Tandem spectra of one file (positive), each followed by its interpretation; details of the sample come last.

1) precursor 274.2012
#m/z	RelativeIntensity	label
70.0654	88
86.0965	203
88.0757	108
95.0491	439	C6H7O+
95.0855	122	C7H11+
99.0441	318	C5H7O2+
101.0599	165	C5H9O2+
103.0542	123	C8H7+
109.0649	163	C7H9O+
111.0806	103	C7H11O+
116.0708	89
126.0552	122
131.0495	98	C9H7O+
134.0815	106
135.0808	88	C9H11O+
151.1120	115
153.0911	1000
154.0945	115
160.0603	85	C6H10NO4+
169.1224	125	C10H17O2+
172.1334	146	C9H18NO2+
210.1495	86	C12H20NO2+ (loss of C2H8O2)
211.1331	658	C12H19O3+ (loss of C2H9NO)
212.1371	84
228.1604	128	C12H22NO3+ (loss of C2H6O)
241.1068	136
241.1434	96
274.2014	119	precursor
Result: Tentative composition C14H28NO4+. Estimated probability 0.69. Observed at 2.3 min.

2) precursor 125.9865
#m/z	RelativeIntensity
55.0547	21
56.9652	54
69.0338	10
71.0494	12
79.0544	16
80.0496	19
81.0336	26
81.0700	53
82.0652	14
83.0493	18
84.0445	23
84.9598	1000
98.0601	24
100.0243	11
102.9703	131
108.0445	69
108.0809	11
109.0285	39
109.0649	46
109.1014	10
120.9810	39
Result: Reads as calcium adduct ion (CaC3H4NO2+). Estimated probability 0.65. Observed at 2.3 min.

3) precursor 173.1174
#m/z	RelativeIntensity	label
57.0704	126	C4H9+
69.0702	123	C5H9+
72.0811	51
81.0700	203	C6H9+ (loss of C3H8O3)
83.0856	59	C6H11+ (loss of C3H6O3)
85.0649	119	C5H9O+ (loss of C4H8O2)
86.0965	45
90.0550	315
95.0856	324	C7H11+ (loss of C2H6O3)
97.0649	978	C6H9O+ (loss of C3H8O2)
98.0682	70
100.1122	74
109.1013	46	C8H13+ (loss of CH2O2 + H2O)
111.0806	81	C7H11O+ (loss of C2H6O2)
113.0598	45	C6H9O2+ (loss of C3H8O)
122.0194	46
123.0806	152	C8H11O+ (loss of CH6O2)
128.0709	71
128.1073	47
128.1435	51
138.0917	61
139.0756	62	C8H11O2+ (loss of CH6O)
141.0914	719	C8H13O2+ (loss of CH4O)
142.0944	72
149.9405	45
150.0144	80
155.1071	50	C9H15O2+ (loss of H2O)
156.1020	1000
Result: Likely formula C9H16O3 ([M+H]+, ion C9H17O3+). Estimated probability 0.94. Observed at 2.3 min.

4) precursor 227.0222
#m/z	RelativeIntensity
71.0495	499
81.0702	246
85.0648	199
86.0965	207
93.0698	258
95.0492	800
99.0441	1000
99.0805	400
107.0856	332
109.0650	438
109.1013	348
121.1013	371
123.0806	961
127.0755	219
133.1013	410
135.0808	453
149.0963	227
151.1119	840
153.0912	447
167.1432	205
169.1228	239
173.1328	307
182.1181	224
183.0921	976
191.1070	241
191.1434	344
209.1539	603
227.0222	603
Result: By mass alone: 99.0441 C5H7O2+, 95.0492 C6H7O+, 85.0648 C5H9O+, 71.0495 C4H7O+. Observed at 2.3 min.

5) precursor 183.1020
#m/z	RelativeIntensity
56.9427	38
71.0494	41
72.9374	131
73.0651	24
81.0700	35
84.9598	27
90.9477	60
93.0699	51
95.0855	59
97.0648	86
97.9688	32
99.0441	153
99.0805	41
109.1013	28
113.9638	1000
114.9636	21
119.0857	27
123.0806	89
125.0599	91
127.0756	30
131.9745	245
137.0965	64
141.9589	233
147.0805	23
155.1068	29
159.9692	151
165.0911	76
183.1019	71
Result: Likely formula C10H14O3 ([M+H]+, ion C10H15O3+). Some main peaks are unassigned, so the spectrum may be mixed. Observed at 2.3 min.

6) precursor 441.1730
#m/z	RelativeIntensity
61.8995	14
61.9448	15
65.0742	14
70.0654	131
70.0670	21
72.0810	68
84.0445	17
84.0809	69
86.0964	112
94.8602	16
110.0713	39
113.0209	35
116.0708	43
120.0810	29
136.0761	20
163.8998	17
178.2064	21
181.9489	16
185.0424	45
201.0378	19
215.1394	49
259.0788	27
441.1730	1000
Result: By mass alone: 136.0761 C8H10NO+, 120.0810 C8H10N+, 116.0708 C5H10NO2+, 110.0713 C5H8N3+, 86.0964 C5H12N+, 84.0809 C5H10N+, 84.0445 C4H6NO+, 72.0810 C4H10N+, 70.0654 C4H8N+. Tentative formulas, best first: C17H25N6O8+ (79% of fragment height). Observed at 2.3 min.

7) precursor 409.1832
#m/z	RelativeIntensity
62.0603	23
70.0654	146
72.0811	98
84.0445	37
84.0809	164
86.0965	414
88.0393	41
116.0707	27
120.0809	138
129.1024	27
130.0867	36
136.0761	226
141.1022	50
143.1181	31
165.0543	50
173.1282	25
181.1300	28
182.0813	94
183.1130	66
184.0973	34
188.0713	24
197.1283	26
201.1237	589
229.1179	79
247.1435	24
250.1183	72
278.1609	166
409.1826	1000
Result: By mass alone: 143.1181 C7H15N2O+, 141.1022 C7H13N2O+, 136.0761 C8H10NO+, 130.0867 C6H12NO2+, 120.0809 C8H10N+, 88.0393 C3H6NO2+, 86.0965 C5H12N+, 84.0809 C5H10N+, 84.0445 C4H6NO+, 72.0811 C4H10N+, 70.0654 C4H8N+. Tentative formulas, best first: C17H25N6O6+ (100% of fragment height). Observed at 2.3 min.

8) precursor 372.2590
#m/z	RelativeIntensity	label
70.0654	34
72.0811	75
73.0650	11
84.0445	13
84.0809	35
86.0965	87
87.0442	27
89.0598	1000	C4H9O2+
90.0631	45
111.0441	14
116.0708	26
129.1024	55
133.0862	717	C6H13O3+
134.0896	53
165.0549	33
170.1176	20
177.1124	174	C8H17O4+
178.1158	13
195.1233	13
221.1384	33
239.1490	31
283.1752	32
309.1904	11
327.2013	455	C14H31O8+ (loss of C2H7N)
328.2048	82
372.2588	57	precursor
Result: Likely formula C16H34O8 ([M+NH4]+, ion C16H38NO8+). Likely class: Organooxygen compounds. Estimated probability 0.87. Observed at 2.2 min.
Candidates for C16H34O8 [M+NH4]+, with the chance of each: CCOCCOCCOCCOCCOCCOCCOCCO: 30% | CCC(O)COCCOCCOCCOCCOCCOCCO: 5% | something else: 65%

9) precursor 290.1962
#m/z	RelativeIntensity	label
70.0655	250	C4H8N+
71.0494	108	C4H7O+
84.0808	126	C5H10N+
86.0966	241	C5H12N+
98.0964	296	C6H12N+
99.0442	121	C5H7O2+
109.0650	122	C7H9O+
113.0710	106
127.0755	107	C7H11O2+
130.0502	728	C5H8NO3+
149.0961	102	C10H13O+
151.1118	117	C10H15O+
153.0912	103	C9H13O2+
169.0862	125
170.0966	158
176.0558	240	C6H10NO5+
180.1022	1000
181.1226	113	C11H17O2+
183.1018	118
209.1177	105	C12H17O3+ (loss of C2H11NO2)
209.1538	138	C13H21O2+ (loss of CH7NO3)
216.1019	311
217.1054	251
227.1276	120	C12H19O4+ (loss of C2H9NO)
237.1120	115
272.0918	104
273.0954	189
290.1960	119	precursor
Result: Tentative composition C14H28NO5+. This scan alone may not settle the call. Estimated probability 0.78. Observed at 2.3 min.

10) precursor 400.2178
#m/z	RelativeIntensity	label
59.0496	22
70.0655	68
72.0810	68
84.0809	86
86.0965	96
87.0441	27
89.0596	46	C4H9O2+
98.0965	25
101.0597	52	C5H9O2+
103.0390	222	C4H7O3+
103.0754	22
112.0758	70
116.0707	38
126.0915	123
129.0547	34
130.0866	155
131.0900	22
133.0862	25
144.1021	1000
145.1054	74
147.0657	41	C6H11O4+
158.1174	27
235.1173	29
271.1652	70
279.1439	58	C12H23O7+
309.1538	29
355.1602	23
400.2210	28	precursor
Result: Composition C16H34NO10+; not identified further. Likely class: Fatty Acyls. This scan alone may not settle the call. Estimated probability 0.97. Observed at 2.3 min.

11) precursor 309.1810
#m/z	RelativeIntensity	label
55.0547	69	C4H7+
59.0496	17	C3H7O+
70.0654	26	C4H8N+
72.0810	14	C4H10N+
81.0335	12	C5H5O+
83.0493	40	C5H7O+
84.0445	9
84.0809	23	C5H10N+
86.0966	47	C5H12N+
101.0598	93	C5H9O2+
109.0762	32	C6H9N2+
114.0552	9
116.0706	22	C5H10NO2+
120.0809	13	C8H10N+
142.0500	11	C6H8NO3+
147.0919	26	C9H11N2+
191.1180	13	C11H15N2O+
193.0977	25	C10H13N2O2+
194.1181	29	C11H16NO2+
209.1286	264	C11H17N2O2+
210.1322	34
211.1077	16	C10H15N2O3+ (loss of C6H10O)
225.0758	14
251.0914	131
252.0948	18
275.0909	14
293.1492	16	C15H21N2O4+ (loss of CH4)
309.1808	1000	precursor
Result: Likely formula C16H24N2O4 ([M+H]+, ion C16H25N2O4+). This scan alone may not settle the call. Estimated probability 0.78. Observed at 2.3 min.

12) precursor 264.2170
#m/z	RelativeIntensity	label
70.0654	357
72.0810	94
73.0651	274	C4H9O+
74.0602	108
84.0808	121
86.0965	338
93.0698	171	C7H9+
97.0648	134	C6H9O+
99.0441	104	C5H7O2+
101.0597	93	C5H9O2+
116.0708	854
117.0740	238
120.0809	610
121.0842	370
122.0714	790
129.1022	130
144.0480	207
147.1170	96	C11H15+
153.1273	95	C10H17O+
165.1275	140	C11H17O+ (loss of C2H13NO3)
183.1383	1000	C11H19O2+ (loss of C2H11NO2)
184.1415	120
201.1489	734	C11H21O3+ (loss of C2H9NO)
202.1521	94
204.1384	368
219.1592	118	C11H23O4+ (loss of C2H7N)
229.0186	107
230.9981	182
Result: Tentative composition C13H30NO4+. Estimated probability 0.56. Observed at 2.3 min.

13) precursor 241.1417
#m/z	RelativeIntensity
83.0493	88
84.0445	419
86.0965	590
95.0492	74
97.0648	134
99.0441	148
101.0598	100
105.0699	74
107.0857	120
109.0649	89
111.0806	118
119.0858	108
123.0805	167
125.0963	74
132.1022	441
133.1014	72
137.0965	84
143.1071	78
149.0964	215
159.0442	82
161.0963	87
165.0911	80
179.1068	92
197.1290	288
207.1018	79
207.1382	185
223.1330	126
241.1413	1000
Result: By mass alone: 143.1071 C8H15O2+, 132.1022 C6H14NO2+, 123.0805 C8H11O+, 111.0806 C7H11O+, 109.0649 C7H9O+, 107.0857 C8H11+, 105.0699 C8H9+, 101.0598 C5H9O2+, 99.0441 C5H7O2+, 97.0648 C6H9O+, 95.0492 C6H7O+, 86.0965 C5H12N+, 83.0493 C5H7O+. Observed at 2.3 min.

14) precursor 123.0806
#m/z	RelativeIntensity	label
55.0183	20
55.0547	19
56.9653	170
61.0077	20
67.0545	160	C5H7+ (loss of C3H4O)
70.0129	323
79.0180	1000	C5H3O+ (loss of C3H8)
79.0544	236	C6H7+ (loss of C2H4O)
80.0344	17
80.0497	18
81.0145	49
81.0337	14
81.0700	128	C6H9+ (loss of C2H2O)
82.0139	15
83.0606	17
88.0232	341
90.0196	14
93.0700	37
95.0492	129	C6H7O+ (loss of C2H4)
95.0855	333	C7H11+ (loss of CO)
96.0444	64
96.0808	54
96.0889	29
97.0284	29
100.0243	81
105.0336	20
105.0699	84	C8H9+ (loss of H2O)
123.0806	973	precursor
Result: Likely formula C8H10O ([M+H]+, ion C8H11O+). Estimated probability 0.86. Observed at 2.3 min.

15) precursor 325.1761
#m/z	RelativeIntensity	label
55.0547	32	C4H7+
59.0496	6	C3H7O+
83.0492	9	C5H7O+
101.0598	40	C5H9O2+
109.1013	42	C8H13+
125.0711	11	C6H9N2O+
126.0552	16	C6H8NO2+
127.1119	46	C8H15O+
163.0866	5	C9H11N2O+
181.0972	6	C9H13N2O2+
207.1130	91	C11H15N2O2+
208.1165	11
225.1233	104	C11H17N2O3+
226.1269	13
307.1652	50	C16H23N2O4+ (loss of H2O)
308.1690	8
325.1758	1000	precursor
Result: Tentative composition C16H25N2O5+. This scan alone may not settle the call. Estimated probability 0.89. Observed at 2.4 min.
